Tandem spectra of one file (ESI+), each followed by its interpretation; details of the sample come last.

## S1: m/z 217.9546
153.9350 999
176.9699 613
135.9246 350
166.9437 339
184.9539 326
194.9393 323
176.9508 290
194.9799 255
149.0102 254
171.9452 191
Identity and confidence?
Likely inorganic or metal-containing ion. Confidence 0.80. Eluted at 2.8 min.

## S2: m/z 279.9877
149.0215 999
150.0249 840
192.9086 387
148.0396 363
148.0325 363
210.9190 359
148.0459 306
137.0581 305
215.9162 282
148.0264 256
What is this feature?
No annotation. Eluted at 3.0 min.

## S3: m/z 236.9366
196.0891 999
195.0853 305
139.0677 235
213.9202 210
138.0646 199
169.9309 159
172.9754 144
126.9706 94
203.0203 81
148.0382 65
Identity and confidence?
Likely inorganic or metal-containing ion. Confidence 0.80. Eluted at 2.7 min.

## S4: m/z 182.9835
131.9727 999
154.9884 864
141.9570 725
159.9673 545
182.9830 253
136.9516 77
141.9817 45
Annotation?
Likely inorganic or metal-containing ion. Confidence 0.80. Eluted at 2.7 min.

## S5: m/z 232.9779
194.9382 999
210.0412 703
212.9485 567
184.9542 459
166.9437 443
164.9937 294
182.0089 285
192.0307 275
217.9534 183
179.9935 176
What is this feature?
Likely inorganic or metal-containing ion. A better scan would help confirm this. Confidence 0.78. Eluted at 2.8 min.

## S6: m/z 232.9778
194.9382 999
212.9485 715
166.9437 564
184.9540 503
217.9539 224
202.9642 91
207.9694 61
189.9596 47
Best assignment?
Likely inorganic or metal-containing ion. Confidence 0.80. Eluted at 3.0 min.

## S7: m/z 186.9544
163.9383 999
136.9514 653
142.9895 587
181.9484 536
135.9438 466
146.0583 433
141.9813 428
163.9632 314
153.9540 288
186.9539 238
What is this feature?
Likely inorganic or metal-containing ion. Confidence 0.80. Eluted at 2.9 min.

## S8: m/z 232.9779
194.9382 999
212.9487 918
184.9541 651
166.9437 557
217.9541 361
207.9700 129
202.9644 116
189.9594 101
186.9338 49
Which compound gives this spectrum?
Likely inorganic or metal-containing ion. Confidence 0.80. Eluted at 3.1 min.

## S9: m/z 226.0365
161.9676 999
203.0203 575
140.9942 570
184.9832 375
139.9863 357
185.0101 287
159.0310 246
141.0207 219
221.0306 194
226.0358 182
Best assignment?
Likely metal adduct ion. Confidence 0.55. Eluted at 3.0 min.

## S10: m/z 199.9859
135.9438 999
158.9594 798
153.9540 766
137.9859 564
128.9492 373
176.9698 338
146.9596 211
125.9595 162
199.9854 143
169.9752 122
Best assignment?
Likely inorganic or metal-containing ion. Confidence 0.80. Eluted at 3.0 min.

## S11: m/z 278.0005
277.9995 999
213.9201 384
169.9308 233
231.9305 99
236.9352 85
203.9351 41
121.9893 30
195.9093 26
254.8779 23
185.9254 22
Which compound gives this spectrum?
Likely inorganic or metal-containing ion. Confidence 0.65. Eluted at 2.7 min.

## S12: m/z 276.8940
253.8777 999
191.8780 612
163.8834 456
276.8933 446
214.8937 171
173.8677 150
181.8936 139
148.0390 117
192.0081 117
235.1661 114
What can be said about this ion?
Likely inorganic or metal-containing ion. Confidence 0.80. Eluted at 3.0 min.

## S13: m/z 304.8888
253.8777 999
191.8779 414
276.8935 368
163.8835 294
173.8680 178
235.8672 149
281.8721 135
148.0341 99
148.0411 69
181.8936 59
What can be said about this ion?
Likely inorganic or metal-containing ion. Confidence 0.80. Eluted at 3.1 min.

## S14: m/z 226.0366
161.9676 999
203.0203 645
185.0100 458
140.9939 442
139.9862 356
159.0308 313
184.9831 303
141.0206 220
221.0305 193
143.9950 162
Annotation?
Likely metal adduct ion. Confidence 0.55. Eluted at 2.7 min.

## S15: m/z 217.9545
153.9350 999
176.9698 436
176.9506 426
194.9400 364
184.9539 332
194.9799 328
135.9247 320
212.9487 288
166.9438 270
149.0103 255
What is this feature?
Likely inorganic or metal-containing ion. Confidence 0.80. Eluted at 3.2 min.

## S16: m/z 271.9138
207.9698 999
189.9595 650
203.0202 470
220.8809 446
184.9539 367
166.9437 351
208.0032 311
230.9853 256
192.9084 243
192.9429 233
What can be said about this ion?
Likely inorganic or metal-containing ion. Confidence 0.80. Eluted at 3.1 min.

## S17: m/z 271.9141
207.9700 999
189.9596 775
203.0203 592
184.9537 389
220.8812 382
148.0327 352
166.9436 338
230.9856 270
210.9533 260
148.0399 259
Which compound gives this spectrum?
Likely inorganic or metal-containing ion. Confidence 0.80. Eluted at 2.7 min.

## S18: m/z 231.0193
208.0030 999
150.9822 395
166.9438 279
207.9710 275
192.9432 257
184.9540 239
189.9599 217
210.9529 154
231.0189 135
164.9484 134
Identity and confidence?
Likely inorganic or metal-containing ion. Confidence 0.65. Eluted at 2.9 min.

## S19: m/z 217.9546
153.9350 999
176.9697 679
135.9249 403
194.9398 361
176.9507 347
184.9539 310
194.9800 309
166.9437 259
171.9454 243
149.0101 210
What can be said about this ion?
Likely inorganic or metal-containing ion. Confidence 0.80. Eluted at 3.0 min.

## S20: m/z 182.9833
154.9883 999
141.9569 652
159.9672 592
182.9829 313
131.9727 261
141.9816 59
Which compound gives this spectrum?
Likely inorganic or metal-containing ion. Confidence 0.80. Eluted at 2.9 min.

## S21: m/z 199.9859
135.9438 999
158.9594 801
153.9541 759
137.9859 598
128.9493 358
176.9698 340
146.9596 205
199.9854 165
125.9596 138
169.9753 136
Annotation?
Likely inorganic or metal-containing ion. Confidence 0.80. Eluted at 3.1 min.

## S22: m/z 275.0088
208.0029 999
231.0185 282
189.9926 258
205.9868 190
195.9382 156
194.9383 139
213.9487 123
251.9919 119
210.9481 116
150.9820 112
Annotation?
Likely inorganic or metal-containing ion. Confidence 0.65. Eluted at 2.9 min.

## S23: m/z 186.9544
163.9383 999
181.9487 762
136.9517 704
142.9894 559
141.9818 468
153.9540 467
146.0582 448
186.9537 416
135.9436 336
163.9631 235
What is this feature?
Likely inorganic or metal-containing ion. Confidence 0.80. Eluted at 3.1 min.

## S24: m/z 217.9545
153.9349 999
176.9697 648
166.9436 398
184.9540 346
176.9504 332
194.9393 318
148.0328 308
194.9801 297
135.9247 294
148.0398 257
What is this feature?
Likely inorganic or metal-containing ion. Confidence 0.80. Eluted at 2.9 min.

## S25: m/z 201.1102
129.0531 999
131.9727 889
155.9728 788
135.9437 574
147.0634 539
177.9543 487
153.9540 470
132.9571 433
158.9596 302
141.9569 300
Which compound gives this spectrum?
Ion C10H17O4+, likely [M+H]+ of C10H16O4; structure open. Much of the strong signal is not assigned to this ion. Eluted at 2.7 min.

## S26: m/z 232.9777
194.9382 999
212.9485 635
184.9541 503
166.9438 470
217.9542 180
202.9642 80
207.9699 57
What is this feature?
Likely inorganic or metal-containing ion. Confidence 0.80. Eluted at 2.5 min.

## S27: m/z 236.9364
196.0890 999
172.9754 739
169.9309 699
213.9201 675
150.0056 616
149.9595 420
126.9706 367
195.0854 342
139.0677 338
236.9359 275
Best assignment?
Likely inorganic or metal-containing ion. Confidence 0.80. Eluted at 3.1 min.

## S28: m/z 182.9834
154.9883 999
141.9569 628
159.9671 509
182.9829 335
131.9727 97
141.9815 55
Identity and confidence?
Likely inorganic or metal-containing ion. Confidence 0.80. Eluted at 3.1 min.

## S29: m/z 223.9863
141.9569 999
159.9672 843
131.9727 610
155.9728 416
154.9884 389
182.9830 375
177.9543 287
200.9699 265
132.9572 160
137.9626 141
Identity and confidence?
Likely inorganic or metal-containing ion. Confidence 0.80. Eluted at 3.1 min.

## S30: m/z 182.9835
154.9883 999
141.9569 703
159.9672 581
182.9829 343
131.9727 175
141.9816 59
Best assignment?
Likely inorganic or metal-containing ion. Confidence 0.80. Eluted at 2.8 min.

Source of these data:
MS platform: Orbitrap Fusion
Study design: Interlaboratory comparison of LC-MS analysis of marine dissolved organic matter and algal extracts. Samples include an algal extract, a marine DOM sample and dilutions of the algal extract in the marine DOM matrix, measured in positive mode.
Preparation in this study: Solid-phase extraction (PPL) of marine DOM; LC-MS/MS in positive mode on an Orbitrap Fusion.
This injection: run type: pooled QC; method: positive mode MS2, Orbitrap Fusion
Data set: DOM Interlab-LCMS 2021 - lab20
